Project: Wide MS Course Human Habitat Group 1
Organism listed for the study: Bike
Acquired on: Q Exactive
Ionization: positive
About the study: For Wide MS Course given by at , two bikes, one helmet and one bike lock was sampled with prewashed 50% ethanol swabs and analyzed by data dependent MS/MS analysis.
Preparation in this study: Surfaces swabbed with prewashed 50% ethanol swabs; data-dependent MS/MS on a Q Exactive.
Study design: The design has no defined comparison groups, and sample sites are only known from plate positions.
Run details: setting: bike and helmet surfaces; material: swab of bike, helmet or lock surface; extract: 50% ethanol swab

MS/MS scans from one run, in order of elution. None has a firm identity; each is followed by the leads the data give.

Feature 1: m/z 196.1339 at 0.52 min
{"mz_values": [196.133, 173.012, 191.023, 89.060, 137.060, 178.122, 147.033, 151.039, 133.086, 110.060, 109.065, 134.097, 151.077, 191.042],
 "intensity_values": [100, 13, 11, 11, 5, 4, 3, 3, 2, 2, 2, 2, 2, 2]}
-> Ion formula C11H18NO2+; adduct and structure open.

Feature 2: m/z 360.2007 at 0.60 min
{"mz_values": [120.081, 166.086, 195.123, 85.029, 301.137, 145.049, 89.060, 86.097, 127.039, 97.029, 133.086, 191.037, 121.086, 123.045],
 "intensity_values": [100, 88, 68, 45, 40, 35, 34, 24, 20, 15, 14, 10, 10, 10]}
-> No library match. Formula candidates: C17H30NO7+, score 0.62. If C17H30NO7+: assigned ions: 195.123 C8H19O5+, 166.086 C9H12NO2+, 145.049 C6H9O4+, 127.039 C6H7O3+, 97.029 C5H5O2+, 89.060 C4H9O2+, 85.029 C4H5O2+.

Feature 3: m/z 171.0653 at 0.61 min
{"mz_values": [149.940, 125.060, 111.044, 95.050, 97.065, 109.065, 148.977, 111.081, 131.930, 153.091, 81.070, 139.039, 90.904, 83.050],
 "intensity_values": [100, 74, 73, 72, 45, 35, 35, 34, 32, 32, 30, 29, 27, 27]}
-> Likely formula C8H10O4 ([M+H]+, ion C8H11O4+).
Assigned peaks: 81.070 C6H9+; 83.050 C5H7O+; 95.050 C6H7O+; 97.065 C6H9O+; 109.065 C7H9O+; 111.044 C6H7O2+; 125.060 C7H9O2+; 139.039 C7H7O3+

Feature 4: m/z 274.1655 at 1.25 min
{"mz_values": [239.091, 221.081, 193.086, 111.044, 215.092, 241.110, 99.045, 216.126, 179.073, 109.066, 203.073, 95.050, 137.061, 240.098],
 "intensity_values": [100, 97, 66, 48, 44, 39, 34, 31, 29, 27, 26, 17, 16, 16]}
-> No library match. No formula scored well. Precursor loses C3H9N to 215.092. Small ions: 111.044 C6H7O2+, 95.050 C6H7O+.

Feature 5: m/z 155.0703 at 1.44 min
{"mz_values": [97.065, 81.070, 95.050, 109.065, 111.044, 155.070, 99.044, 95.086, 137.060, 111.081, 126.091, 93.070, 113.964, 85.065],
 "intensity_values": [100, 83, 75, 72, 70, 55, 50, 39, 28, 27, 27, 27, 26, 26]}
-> Likely formula C8H10O3 ([M+H]+, ion C8H11O3+).
Assigned peaks: 81.070 C6H9+; 85.065 C5H9O+; 93.070 C7H9+; 95.050 C6H7O+; 97.065 C6H9O+; 99.044 C5H7O2+; 109.065 C7H9O+; 111.044 C6H7O2+; 111.081 C7H11O+; 137.060 C8H9O2+; 155.070 precursor

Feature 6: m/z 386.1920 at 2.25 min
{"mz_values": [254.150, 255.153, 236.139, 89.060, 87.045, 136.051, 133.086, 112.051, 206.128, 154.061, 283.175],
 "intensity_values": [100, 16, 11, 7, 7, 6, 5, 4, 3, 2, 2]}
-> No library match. Formula candidates: C17H28N3O7+, score 0.39. Precursor loses C5H8O4 to 254.150. Small ions: 89.060 C4H9O2+, 87.045 C4H7O2+.

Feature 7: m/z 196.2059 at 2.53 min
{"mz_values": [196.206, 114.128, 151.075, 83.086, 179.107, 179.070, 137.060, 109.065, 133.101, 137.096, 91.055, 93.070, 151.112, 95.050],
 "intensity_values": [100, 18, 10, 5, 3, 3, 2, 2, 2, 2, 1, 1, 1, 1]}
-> Likely N,N-Dicyclohexylmethylamine, CN(C1CCCCC1)C1CCCCC1 (C13H25N, [M+H]+).
Assigned peaks: 83.086 C6H11+; 93.070 C7H9+; 114.128 C7H16N+; 196.206 precursor
Candidates for C13H25N [M+H]+, with the chance of each: N,N-Dicyclohexylmethylamine, CN(C1CCCCC1)C1CCCCC1 0.76; N-hept-6-enylcyclohexanamine, C=CCCCCCNC1CCCCC1 0.06; other 0.18

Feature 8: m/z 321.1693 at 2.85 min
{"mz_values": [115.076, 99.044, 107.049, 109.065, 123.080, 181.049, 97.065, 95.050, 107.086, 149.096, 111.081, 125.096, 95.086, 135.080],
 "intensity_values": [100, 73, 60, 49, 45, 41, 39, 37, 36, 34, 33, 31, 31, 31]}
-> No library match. Formula candidates: C18H25O5+, score 0.88. If right, neutral C18H24O5, [M+H]+. If C18H25O5+: fragment formulas: 181.049 C9H9O4+, 115.076 C6H11O2+, 111.081 C7H11O+, 109.065 C7H9O+, 107.086 C8H11+, 107.049 C7H7O+, 99.044 C5H7O2+, 97.065 C6H9O+, 95.086 C7H11+, 95.050 C6H7O+.

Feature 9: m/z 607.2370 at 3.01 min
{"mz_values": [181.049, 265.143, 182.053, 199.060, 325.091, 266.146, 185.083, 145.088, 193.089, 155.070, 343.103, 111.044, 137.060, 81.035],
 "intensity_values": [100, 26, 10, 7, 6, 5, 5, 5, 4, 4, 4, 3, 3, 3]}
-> Likely formula C30H38O13 ([M+H]+, ion C30H39O13+).
Assigned peaks: 181.049 C9H9O4+; 199.060 C9H11O5+; 265.143 C15H21O4+; 325.091 C15H17O8+

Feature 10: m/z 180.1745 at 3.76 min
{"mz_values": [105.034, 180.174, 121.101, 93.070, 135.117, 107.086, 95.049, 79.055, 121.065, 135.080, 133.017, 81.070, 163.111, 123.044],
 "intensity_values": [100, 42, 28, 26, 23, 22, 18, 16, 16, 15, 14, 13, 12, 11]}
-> Ion formula C12H22N+; adduct and structure open. May be an in-source fragment. Much of the strong signal is not assigned to this ion.

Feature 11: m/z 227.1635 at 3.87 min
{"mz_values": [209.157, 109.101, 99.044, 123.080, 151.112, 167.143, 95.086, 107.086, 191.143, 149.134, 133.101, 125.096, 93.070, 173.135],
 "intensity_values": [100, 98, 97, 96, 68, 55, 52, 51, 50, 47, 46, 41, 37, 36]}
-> Likely formula C13H22O3 ([M+H]+, ion C13H23O3+).
Assigned peaks: 93.070 C7H9+; 95.086 C7H11+; 99.044 C5H7O2+; 107.086 C8H11+; 109.101 C8H13+; 151.112 C10H15O+; 167.143 C11H19O+; 191.143 C13H19O+

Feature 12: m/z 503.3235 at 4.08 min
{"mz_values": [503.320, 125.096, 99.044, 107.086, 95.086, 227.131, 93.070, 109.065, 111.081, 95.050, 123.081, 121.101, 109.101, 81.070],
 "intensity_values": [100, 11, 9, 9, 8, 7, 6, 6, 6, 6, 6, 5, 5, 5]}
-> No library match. No formula scored well. Small ions: 111.081 C7H11O+, 109.101 C8H13+, 109.065 C7H9O+, 107.086 C8H11+, 99.044 C5H7O2+, 95.086 C7H11+, 95.050 C6H7O+, 93.070 C7H9+, 81.070 C6H9+.

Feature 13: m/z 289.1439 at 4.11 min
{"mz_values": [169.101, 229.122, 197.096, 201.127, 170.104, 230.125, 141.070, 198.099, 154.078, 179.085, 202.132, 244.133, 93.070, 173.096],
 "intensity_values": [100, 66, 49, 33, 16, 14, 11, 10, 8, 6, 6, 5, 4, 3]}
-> Likely formula C17H20O4 ([M+H]+, ion C17H21O4+).
Assigned peaks: 141.070 C11H9+; 169.101 C13H13+; 179.085 C14H11+; 197.096 C14H13O+; 201.127 C14H17O+; 229.122 C15H17O2+

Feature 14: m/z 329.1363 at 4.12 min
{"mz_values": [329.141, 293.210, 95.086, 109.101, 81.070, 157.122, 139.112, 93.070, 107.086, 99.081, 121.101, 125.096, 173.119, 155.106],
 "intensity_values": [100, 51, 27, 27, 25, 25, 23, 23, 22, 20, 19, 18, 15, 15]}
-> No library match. No formula scored well. Small ions: 109.101 C8H13+, 107.086 C8H11+, 99.081 C6H11O+, 95.086 C7H11+, 93.070 C7H9+, 81.070 C6H9+.

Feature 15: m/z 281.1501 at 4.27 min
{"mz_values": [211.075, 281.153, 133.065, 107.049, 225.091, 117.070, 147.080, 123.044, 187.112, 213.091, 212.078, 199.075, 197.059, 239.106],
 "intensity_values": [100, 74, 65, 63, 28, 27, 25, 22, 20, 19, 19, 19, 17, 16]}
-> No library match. No formula scored well. Small ions: 123.044 C7H7O2+, 117.070 C9H9+, 107.049 C7H7O+.

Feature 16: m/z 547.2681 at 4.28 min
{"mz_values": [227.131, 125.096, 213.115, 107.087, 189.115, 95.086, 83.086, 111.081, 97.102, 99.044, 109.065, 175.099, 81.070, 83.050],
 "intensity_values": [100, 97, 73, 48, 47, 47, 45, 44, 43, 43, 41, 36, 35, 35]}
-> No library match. No formula scored well. Small ions: 111.081 C7H11O+, 109.065 C7H9O+, 99.044 C5H7O2+, 97.102 C7H13+, 95.086 C7H11+, 83.086 C6H11+, 83.050 C5H7O+, 81.070 C6H9+.

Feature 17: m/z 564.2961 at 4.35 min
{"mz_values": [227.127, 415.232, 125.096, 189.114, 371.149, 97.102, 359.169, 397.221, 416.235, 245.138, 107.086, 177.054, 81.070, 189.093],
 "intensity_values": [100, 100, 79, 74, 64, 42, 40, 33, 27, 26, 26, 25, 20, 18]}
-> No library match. Formula candidates: C28H47NNaO7S+, score 0.12. Small ions: 107.086 C8H11+, 97.102 C7H13+, 81.070 C6H9+.

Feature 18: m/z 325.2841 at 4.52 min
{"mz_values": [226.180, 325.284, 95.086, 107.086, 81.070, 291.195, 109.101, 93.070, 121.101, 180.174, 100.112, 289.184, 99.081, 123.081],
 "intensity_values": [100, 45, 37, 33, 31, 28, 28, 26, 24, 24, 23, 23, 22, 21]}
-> Best ion formula, uncertain: C19H37N2O2+.
Assigned peaks: 81.070 C6H9+; 93.070 C7H9+; 95.086 C7H11+; 99.081 C6H11O+; 100.112 C6H14N+; 107.086 C8H11+; 109.101 C8H13+; 180.174 C12H22N+; 226.180 C13H24NO2+; 325.284 precursor

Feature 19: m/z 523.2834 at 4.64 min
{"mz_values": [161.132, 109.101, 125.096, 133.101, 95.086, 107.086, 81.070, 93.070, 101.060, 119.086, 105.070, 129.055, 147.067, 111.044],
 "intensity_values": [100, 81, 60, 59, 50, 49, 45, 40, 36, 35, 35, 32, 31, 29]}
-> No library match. Formula candidates: C35H39O4+, score 0.69; C27H43N2O6S+, score 0.14. If C35H39O4+: assigned ions: 161.132 C12H17+, 129.055 C6H9O3+, 119.086 C9H11+, 111.044 C6H7O2+, 109.101 C8H13+, 107.086 C8H11+, 105.070 C8H9+, 101.060 C5H9O2+, 95.086 C7H11+, 93.070 C7H9+, 81.070 C6H9+.

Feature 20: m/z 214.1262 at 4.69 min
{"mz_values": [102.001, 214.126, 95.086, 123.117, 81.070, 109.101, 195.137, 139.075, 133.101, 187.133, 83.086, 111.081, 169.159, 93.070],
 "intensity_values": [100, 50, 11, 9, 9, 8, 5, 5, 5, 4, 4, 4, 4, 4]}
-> Likely Octhilinone, CCCCCCCCn1sccc1=O (C11H19NOS, [M+H]+).
Assigned peaks: 81.070 C6H9+; 83.086 C6H11+; 95.086 C7H11+; 102.001 C3H4NOS+; 109.101 C8H13+; 123.117 C9H15+; 214.126 precursor
Candidates for C11H19NOS [M+H]+, with the chance of each: Octhilinone, CCCCCCCCn1sccc1=O 0.85; other 0.15

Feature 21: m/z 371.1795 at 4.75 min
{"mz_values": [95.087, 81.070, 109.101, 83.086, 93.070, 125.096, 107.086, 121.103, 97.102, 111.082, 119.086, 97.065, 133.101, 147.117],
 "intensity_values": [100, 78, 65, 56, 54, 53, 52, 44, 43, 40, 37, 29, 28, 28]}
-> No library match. No formula scored well. Small ions: 147.117 C11H15+, 119.086 C9H11+, 109.101 C8H13+, 107.086 C8H11+, 97.102 C7H13+, 97.065 C6H9O+, 93.070 C7H9+, 83.086 C6H11+, 81.070 C6H9+.

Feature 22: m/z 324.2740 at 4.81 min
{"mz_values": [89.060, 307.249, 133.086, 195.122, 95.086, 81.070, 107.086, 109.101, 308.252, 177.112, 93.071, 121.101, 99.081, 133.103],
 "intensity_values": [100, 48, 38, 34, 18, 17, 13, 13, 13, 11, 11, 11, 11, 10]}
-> [M+NH4]+ of C16H34O5; best candidate, uncertain: CCCCCCCCOCCOCCOCCOCCO. Likely class: Organooxygen compounds.
Assigned peaks: 81.070 C6H9+; 89.060 C4H9O2+; 95.086 C7H11+; 99.081 C6H11O+; 107.086 C8H11+; 109.101 C8H13+; 177.112 C8H17O4+; 195.122 C8H19O5+; 307.249 C16H35O5+
Candidates for C16H34O5 [M+NH4]+, with the chance of each: CCCCCCCCOCCOCCOCCOCCO 0.60; other 0.40

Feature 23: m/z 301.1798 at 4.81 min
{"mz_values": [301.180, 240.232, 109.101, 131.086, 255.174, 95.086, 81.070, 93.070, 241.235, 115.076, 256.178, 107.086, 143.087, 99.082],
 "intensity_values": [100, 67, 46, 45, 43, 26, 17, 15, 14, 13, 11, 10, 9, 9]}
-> Likely formula C19H24O3 ([M+H]+, ion C19H25O3+).
Assigned peaks: 81.070 C6H9+; 93.070 C7H9+; 95.086 C7H11+; 107.086 C8H11+; 109.101 C8H13+; 115.076 C6H11O2+; 131.086 C10H11+; 255.174 C18H23O+; 301.180 precursor
Candidates for C19H24O3 [M+H]+, with the chance of each: Angustanoic acid G, CC(=O)c1ccc2c(c1)CCC1C(C)(C(=O)O)CCCC21C 0.38; other 0.62

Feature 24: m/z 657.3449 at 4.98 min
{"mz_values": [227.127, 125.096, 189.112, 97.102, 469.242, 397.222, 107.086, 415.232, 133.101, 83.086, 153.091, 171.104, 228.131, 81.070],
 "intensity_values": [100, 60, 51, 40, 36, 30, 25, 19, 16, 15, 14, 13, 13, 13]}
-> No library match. No formula scored well. Small ions: 107.086 C8H11+, 97.102 C7H13+, 83.086 C6H11+, 81.070 C6H9+.

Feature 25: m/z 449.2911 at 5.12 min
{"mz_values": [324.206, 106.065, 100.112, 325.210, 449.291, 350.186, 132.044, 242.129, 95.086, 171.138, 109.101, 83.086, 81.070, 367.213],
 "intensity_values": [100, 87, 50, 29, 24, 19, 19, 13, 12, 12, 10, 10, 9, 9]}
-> Likely O=C(Nc1ccc(Cc2ccc(NC(=O)NC3CCCCC3)cc2)cc1)NC1CCCCC1 (C27H36N4O2, [M+H]+).
Assigned peaks: 81.070 C6H9+; 83.086 C6H11+; 95.086 C7H11+; 100.112 C6H14N+; 106.065 C7H8N+; 109.101 C8H13+; 132.044 C8H6NO+; 171.138 C10H19O2+; 242.129 C14H16N3O+; 324.206 C20H26N3O+; 350.186 C21H24N3O2+; 367.213 C21H27N4O2+; 449.291 precursor
Candidates for C27H36N4O2 [M+H]+, with the chance of each: O=C(Nc1ccc(Cc2ccc(NC(=O)NC3CCCCC3)cc2)cc1)NC1CCCCC1 0.71; other 0.29

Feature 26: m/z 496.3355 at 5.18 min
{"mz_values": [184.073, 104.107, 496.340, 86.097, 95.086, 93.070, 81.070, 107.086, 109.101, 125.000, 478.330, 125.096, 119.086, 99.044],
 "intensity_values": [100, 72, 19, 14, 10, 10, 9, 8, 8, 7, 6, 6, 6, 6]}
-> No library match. No formula scored well. Small ions: 119.086 C9H11+, 109.101 C8H13+, 107.086 C8H11+, 104.107 C5H14NO+, 99.044 C5H7O2+, 95.086 C7H11+, 93.070 C7H9+, 86.097 C5H12N+, 81.070 C6H9+. Often a marker: 104.107 (choline); isomers are possible.

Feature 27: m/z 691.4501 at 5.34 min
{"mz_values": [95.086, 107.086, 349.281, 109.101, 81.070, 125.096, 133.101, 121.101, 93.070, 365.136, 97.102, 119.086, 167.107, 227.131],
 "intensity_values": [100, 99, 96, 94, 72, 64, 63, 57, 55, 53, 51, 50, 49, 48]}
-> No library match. No formula scored well. Small ions: 119.086 C9H11+, 109.101 C8H13+, 107.086 C8H11+, 97.102 C7H13+, 95.086 C7H11+, 93.070 C7H9+, 81.070 C6H9+.

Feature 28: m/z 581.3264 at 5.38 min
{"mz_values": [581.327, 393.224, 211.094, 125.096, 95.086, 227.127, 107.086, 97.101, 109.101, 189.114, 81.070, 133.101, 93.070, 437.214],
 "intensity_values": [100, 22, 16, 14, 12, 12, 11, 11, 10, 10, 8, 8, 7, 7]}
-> Best ion formula, uncertain: C29H50NaO10+.
Assigned peaks: 81.070 C6H9+; 93.070 C7H9+; 95.086 C7H11+; 97.101 C7H13+; 107.086 C8H11+; 109.101 C8H13+; 211.094 C9H16NaO4+; 393.224 C20H34NaO6+; 437.214 C21H34NaO8+; 581.327 precursor

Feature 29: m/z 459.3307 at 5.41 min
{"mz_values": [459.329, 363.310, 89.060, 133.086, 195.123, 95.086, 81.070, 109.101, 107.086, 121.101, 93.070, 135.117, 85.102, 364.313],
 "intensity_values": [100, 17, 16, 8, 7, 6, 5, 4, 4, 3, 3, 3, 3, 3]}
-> Likely formula C23H48O7 ([M+Na]+, ion C23H48NaO7+). This ion alone may not settle the call.
Assigned peaks: 81.070 C6H9+; 85.102 C6H13+; 89.060 C4H9O2+; 93.070 C7H9+; 95.086 C7H11+; 107.086 C8H11+; 109.101 C8H13+; 135.117 C10H15+; 195.123 C8H19O5+; 363.310 C20H43O5+; 459.329 precursor
